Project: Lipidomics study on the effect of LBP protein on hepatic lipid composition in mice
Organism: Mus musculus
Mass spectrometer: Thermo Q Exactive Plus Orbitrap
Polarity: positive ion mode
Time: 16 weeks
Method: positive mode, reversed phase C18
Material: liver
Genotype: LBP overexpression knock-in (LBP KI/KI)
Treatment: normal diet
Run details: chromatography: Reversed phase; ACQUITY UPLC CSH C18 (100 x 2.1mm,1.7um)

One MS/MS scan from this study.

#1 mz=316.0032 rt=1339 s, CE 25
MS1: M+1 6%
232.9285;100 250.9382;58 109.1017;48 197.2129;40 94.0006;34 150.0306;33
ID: Reads as inorganic or metal-containing ion. This scan alone may not settle the call. (p = 0.78)
